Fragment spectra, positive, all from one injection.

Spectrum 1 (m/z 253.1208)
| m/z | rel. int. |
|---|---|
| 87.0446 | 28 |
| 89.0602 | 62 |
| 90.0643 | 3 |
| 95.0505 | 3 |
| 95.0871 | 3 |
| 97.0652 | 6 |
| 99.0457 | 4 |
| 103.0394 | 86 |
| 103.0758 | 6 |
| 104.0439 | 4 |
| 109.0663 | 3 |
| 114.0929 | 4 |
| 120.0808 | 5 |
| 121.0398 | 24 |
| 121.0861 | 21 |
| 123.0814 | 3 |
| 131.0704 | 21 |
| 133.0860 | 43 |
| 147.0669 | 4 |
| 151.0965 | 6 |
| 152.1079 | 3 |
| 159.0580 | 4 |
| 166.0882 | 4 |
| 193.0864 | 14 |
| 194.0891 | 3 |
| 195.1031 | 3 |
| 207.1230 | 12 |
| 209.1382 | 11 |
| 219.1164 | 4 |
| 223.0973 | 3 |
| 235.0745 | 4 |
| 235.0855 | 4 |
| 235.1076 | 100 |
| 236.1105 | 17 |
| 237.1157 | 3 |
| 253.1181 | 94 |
Ion formula probably C12H17N2O4+. Retention time: 89 s.
Peak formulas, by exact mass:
- m/z 87.0446 C4H7O2+
- m/z 89.0602 C4H9O2+
- m/z 97.0652 C6H9O+
- m/z 103.0394 C4H7O3+
- m/z 103.0758 C5H11O2+
- m/z 120.0808 C8H10N+
- m/z 121.0398 C6H5N2O+
- m/z 121.0861 C5H13O3+
- m/z 131.0704 C6H11O3+
- m/z 133.0860 C6H13O3+
- m/z 193.0864 C11H13O3+ loss of CH4N2O
- m/z 235.1076 C12H15N2O3+ loss of H2O
- m/z 253.1181 C12H17N2O4+ (precursor)

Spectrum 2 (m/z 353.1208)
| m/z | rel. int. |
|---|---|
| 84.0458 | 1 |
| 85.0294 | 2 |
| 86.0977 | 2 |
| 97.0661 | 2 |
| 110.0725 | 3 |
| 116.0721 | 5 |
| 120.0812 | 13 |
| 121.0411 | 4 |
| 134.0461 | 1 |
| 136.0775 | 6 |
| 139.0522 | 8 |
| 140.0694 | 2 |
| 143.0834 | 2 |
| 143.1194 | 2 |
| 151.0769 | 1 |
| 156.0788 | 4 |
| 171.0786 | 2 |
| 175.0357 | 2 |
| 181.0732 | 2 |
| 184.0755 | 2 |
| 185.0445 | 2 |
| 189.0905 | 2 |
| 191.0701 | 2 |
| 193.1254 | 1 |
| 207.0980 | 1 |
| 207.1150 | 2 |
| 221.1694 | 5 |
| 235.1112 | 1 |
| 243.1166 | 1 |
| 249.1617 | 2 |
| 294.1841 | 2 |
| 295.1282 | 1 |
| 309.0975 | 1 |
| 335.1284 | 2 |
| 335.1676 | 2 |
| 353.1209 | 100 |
By mass alone: 134.0461 C5H4N5+, 120.0812 C8H10N+. Commonly read as 120.0812 (phenylalanine immonium), though other structures fit. No confident formula. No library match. Retention time: 90 s.

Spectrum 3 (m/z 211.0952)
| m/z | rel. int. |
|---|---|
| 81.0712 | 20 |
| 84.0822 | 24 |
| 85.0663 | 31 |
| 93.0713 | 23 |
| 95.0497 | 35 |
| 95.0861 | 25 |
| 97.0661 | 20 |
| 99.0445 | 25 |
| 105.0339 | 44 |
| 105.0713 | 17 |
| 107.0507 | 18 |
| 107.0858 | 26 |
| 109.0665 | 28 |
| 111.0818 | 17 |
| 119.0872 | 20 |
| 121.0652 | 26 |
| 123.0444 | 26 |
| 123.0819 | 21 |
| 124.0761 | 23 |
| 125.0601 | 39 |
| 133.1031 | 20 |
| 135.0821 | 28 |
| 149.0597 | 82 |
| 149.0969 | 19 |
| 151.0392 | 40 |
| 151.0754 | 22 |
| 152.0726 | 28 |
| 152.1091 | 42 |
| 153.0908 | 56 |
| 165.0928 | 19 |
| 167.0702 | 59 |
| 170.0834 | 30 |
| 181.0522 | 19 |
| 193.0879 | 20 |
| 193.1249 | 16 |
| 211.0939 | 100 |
Mass differences fit C2H4O2 to 151.0754. By mass alone: 125.0601 C7H9O2+, 123.0444 C7H7O2+, 121.0652 C8H9O+, 107.0858 C8H11+, 99.0445 C5H7O2+, 95.0861 C7H11+, 95.0497 C6H7O+. No confident formula. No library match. Retention time: 87 s.

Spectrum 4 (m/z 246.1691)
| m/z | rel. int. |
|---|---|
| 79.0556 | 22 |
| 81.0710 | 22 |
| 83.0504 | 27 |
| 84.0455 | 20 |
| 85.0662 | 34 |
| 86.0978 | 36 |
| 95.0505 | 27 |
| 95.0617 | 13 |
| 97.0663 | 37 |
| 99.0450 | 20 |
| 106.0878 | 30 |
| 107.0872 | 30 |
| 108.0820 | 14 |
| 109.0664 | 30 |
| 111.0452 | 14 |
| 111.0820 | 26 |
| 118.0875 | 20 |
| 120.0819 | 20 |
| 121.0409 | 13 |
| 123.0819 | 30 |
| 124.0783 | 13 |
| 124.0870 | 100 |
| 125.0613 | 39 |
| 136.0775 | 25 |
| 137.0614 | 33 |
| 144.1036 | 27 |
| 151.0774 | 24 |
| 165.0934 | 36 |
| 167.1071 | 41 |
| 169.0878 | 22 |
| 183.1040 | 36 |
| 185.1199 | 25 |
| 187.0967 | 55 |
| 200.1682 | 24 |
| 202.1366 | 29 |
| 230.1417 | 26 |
Ion formula probably C12H24NO4+. Retention time: 92 s.

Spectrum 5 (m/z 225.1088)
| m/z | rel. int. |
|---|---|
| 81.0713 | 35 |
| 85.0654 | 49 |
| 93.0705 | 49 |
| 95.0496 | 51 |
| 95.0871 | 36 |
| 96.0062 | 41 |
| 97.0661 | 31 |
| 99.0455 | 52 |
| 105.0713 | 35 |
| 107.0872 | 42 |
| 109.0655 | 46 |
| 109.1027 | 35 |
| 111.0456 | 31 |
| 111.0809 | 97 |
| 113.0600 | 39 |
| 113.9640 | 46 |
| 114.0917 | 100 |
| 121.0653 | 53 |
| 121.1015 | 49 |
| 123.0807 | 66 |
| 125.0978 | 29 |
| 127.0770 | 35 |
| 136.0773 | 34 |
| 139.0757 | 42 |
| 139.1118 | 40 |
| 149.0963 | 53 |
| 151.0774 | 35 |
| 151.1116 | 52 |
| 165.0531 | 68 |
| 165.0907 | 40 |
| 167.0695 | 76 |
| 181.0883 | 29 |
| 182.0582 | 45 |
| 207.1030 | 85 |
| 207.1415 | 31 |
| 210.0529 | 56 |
By mass alone: 139.1118 C9H15O+, 113.0600 C6H9O2+, 111.0809 C7H11O+, 85.0654 C5H9O+. No confident formula. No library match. Retention time: 88 s.

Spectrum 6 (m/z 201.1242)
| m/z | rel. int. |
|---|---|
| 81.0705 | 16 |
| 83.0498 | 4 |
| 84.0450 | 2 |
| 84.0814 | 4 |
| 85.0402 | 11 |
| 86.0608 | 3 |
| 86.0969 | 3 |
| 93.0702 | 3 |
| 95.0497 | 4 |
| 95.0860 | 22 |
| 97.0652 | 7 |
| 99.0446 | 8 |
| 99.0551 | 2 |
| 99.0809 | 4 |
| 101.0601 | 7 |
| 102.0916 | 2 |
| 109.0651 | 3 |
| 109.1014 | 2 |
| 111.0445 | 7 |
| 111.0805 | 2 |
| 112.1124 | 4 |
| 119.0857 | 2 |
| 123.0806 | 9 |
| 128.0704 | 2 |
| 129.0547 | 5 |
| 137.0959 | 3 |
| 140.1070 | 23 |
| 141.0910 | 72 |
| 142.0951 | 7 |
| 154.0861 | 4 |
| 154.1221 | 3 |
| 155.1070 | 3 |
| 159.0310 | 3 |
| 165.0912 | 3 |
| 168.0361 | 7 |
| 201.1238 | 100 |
C9H17N2O3+; most likely C9H16N2O3 as [M+H]+. No structure assigned. Retention time: 96 s.
Peak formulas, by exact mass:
- m/z 81.0705 C6H9+
- m/z 83.0498 C5H7O+
- m/z 84.0814 C5H10N+
- m/z 85.0402 C3H5N2O+
- m/z 86.0969 C5H12N+
- m/z 93.0702 C7H9+
- m/z 95.0497 C6H7O+
- m/z 95.0860 C7H11+
- m/z 97.0652 C6H9O+
- m/z 99.0446 C5H7O2+
- m/z 99.0809 C6H11O+
- m/z 101.0601 C5H9O2+
- m/z 111.0445 C6H7O2+ loss of C3H10N2O
- m/z 112.1124 C7H14N+ loss of C2H3NO3
- m/z 123.0806 C8H11O+ loss of CH6N2O2
- m/z 129.0547 C6H9O3+ loss of C3H8N2
- m/z 140.1070 C8H14NO+ loss of CH3NO2
- m/z 141.0910 C8H13O2+ loss of CH4N2O
- m/z 154.0861 C8H12NO2+ loss of CH5NO
- m/z 201.1238 C9H17N2O3+ (precursor)

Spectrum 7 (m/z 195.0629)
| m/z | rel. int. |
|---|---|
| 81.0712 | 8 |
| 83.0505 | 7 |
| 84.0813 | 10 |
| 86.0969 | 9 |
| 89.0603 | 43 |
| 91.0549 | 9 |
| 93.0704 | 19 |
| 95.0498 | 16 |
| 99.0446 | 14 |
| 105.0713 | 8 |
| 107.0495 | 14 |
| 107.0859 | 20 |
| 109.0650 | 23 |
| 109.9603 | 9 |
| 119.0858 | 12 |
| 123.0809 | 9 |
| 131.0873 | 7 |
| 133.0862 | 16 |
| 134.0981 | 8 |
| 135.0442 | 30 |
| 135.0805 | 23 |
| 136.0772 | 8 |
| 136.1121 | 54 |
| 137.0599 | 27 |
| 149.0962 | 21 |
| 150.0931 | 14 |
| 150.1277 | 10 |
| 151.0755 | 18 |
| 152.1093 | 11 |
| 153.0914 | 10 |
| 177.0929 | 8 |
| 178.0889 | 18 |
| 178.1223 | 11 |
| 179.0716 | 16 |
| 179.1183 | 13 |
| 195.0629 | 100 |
By mass alone: 123.0809 C8H11O+, 109.0650 C7H9O+, 99.0446 C5H7O2+, 95.0498 C6H7O+, 93.0704 C7H9+, 89.0603 C4H9O2+. Commonly read as 89.0603 (polyethylene glycol unit), though other structures fit. No confident formula. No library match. Retention time: 94 s.

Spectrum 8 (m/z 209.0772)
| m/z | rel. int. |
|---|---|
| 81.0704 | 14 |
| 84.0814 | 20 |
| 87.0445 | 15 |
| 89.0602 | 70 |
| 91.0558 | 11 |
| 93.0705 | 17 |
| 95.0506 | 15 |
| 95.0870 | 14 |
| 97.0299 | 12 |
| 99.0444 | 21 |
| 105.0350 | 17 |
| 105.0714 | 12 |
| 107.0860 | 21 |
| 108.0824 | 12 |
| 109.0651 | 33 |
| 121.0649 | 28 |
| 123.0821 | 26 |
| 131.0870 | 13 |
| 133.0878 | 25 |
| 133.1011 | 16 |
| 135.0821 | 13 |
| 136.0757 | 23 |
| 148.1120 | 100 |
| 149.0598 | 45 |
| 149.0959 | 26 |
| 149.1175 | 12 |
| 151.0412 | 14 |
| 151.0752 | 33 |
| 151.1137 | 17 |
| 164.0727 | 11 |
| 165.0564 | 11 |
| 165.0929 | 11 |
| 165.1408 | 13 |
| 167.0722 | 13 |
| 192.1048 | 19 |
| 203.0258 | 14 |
By mass alone: 109.0651 C7H9O+, 107.0860 C8H11+, 99.0444 C5H7O2+, 93.0705 C7H9+, 89.0602 C4H9O2+, 87.0445 C4H7O2+, 81.0704 C6H9+. Commonly read as 89.0602 (polyethylene glycol unit), though other structures fit. No confident formula. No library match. Retention time: 89 s.

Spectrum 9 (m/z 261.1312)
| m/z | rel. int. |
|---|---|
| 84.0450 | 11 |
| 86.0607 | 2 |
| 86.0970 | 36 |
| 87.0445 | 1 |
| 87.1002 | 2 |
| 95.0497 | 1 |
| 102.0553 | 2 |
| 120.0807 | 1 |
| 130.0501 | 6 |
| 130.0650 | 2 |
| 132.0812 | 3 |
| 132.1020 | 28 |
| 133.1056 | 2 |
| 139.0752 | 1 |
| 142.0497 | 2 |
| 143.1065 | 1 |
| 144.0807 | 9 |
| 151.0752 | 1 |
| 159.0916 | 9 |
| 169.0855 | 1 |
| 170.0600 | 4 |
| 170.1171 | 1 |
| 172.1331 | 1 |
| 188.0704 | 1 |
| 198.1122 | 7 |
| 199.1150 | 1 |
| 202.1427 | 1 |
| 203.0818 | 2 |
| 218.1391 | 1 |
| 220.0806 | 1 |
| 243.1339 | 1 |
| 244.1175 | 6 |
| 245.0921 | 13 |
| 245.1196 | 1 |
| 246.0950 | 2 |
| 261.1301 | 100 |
By mass alone: 132.1020 C6H14NO2+, 132.0812 C9H10N+, 102.0553 C4H8NO2+, 86.0970 C5H12N+, 84.0450 C4H6NO+. Commonly read as 86.0970 (leucine or isoleucine immonium), 84.0450 (glutamate or glutamine fragment), though other structures fit. No confident formula. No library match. Retention time: 94 s.

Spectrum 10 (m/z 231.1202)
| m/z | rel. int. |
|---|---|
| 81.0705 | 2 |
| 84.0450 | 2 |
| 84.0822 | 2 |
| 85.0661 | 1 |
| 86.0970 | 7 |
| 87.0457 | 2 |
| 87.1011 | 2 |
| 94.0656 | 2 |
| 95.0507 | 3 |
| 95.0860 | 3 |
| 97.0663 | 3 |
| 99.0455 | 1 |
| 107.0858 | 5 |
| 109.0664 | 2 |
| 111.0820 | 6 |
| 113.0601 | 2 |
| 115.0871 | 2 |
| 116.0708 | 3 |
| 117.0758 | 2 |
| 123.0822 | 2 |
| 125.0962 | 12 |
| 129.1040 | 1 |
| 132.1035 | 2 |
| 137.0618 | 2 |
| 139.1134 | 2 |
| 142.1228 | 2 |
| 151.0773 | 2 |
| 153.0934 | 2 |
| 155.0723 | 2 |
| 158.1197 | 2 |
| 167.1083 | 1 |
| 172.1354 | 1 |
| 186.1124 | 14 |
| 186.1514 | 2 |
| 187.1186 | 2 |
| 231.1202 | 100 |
By mass alone: 115.0871 C5H11N2O+, 107.0858 C8H11+, 95.0860 C7H11+, 94.0656 C6H8N+, 81.0705 C6H9+. No confident formula. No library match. Retention time: 96 s.

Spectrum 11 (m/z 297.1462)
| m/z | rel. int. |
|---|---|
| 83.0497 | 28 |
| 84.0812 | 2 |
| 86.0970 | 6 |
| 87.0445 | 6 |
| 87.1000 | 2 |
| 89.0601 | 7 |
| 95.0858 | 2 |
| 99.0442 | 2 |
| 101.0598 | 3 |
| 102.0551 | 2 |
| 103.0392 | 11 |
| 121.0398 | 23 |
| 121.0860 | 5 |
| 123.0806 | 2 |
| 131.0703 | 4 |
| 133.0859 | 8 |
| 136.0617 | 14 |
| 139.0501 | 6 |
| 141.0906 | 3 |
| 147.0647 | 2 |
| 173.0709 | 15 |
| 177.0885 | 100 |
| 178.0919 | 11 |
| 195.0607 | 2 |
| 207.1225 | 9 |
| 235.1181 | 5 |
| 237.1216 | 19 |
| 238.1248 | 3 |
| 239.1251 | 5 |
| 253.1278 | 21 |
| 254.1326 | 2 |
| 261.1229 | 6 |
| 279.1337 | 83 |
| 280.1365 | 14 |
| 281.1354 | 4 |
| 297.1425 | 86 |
By mass alone: 139.0501 C6H7N2O2+, 136.0617 C5H6N5+, 133.0859 C6H13O3+, 103.0392 C4H7O3+, 89.0601 C4H9O2+, 87.0445 C4H7O2+, 86.0970 C5H12N+, 83.0497 C5H7O+. No confident formula. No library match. Retention time: 92 s.

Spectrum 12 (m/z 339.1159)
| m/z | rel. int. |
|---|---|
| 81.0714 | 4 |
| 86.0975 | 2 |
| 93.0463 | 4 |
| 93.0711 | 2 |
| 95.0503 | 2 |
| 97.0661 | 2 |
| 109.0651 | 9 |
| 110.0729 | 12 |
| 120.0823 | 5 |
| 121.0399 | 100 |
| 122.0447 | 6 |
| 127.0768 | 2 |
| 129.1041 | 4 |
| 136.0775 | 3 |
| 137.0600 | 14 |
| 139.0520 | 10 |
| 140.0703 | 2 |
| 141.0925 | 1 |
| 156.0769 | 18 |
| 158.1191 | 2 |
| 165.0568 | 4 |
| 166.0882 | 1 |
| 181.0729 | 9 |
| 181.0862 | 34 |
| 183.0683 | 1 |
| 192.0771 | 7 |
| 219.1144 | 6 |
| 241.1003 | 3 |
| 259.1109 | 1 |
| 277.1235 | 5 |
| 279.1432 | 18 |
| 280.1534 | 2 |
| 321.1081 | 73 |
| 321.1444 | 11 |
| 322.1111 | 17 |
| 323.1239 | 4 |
By mass alone: 156.0769 C6H10N3O2+, 109.0651 C7H9O+. No confident formula. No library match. Retention time: 90 s.

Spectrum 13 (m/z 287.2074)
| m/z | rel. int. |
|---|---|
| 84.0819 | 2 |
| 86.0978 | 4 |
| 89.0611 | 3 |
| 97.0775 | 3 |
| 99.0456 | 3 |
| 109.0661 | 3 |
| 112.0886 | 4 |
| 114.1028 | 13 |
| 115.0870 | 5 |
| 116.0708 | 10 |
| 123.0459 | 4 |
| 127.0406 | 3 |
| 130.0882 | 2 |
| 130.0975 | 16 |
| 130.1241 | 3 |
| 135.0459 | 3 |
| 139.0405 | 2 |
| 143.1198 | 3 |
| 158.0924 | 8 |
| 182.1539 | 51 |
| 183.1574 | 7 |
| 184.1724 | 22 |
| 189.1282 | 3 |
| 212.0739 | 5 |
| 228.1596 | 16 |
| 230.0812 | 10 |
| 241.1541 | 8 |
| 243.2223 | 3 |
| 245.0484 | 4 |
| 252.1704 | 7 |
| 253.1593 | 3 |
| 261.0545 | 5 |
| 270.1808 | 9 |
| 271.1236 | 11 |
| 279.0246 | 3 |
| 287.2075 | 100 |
Mass differences fit NH3 to 270.1808, H2O + NH3 to 252.1704. By mass alone: 158.0924 C6H12N3O2+, 130.0975 C5H12N3O+, 116.0708 C5H10NO2+, 115.0870 C5H11N2O+, 114.1028 C5H12N3+. No confident formula. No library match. Retention time: 89 s.

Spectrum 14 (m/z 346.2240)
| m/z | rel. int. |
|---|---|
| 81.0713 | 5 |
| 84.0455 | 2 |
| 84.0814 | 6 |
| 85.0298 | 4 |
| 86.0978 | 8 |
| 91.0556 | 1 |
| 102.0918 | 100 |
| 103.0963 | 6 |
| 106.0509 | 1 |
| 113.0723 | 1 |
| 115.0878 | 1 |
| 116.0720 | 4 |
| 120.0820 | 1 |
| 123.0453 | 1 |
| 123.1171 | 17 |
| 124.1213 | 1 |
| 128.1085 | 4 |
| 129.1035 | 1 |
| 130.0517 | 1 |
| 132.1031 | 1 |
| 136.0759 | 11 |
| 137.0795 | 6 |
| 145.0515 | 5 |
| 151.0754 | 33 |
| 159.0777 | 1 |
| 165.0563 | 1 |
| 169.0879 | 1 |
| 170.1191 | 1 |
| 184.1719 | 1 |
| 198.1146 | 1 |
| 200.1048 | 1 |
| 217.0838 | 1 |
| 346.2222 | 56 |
By mass alone: 136.0759 C8H10NO+, 123.1171 C9H15+, 102.0918 C5H12NO+, 84.0814 C5H10N+. No confident formula. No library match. Retention time: 91 s.

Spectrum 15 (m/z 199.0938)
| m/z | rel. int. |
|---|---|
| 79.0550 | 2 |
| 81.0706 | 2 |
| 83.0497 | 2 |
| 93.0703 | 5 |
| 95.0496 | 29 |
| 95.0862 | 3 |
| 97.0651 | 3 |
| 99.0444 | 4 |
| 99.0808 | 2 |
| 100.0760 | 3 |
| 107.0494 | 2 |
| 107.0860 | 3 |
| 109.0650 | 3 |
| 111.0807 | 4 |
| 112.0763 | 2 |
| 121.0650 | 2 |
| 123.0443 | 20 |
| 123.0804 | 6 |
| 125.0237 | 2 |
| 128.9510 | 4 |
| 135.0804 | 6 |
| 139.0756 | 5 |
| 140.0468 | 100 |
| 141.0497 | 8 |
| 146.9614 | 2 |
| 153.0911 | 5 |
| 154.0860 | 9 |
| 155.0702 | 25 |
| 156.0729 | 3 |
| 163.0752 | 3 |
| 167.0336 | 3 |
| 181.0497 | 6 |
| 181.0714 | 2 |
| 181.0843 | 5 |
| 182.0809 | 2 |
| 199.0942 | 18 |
Ion formula probably C8H16NaO4+. Another ion of the same compound would help confirm this. Much of the strong signal is not assigned to this ion. Retention time: 88 s.

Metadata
Listed for the study as a whole: Homo sapiens, environmental samples
MS platform: Orbitrap (Q-Exactive)
Preparation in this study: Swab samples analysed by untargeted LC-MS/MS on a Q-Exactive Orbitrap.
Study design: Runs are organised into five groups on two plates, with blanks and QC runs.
Material: swab
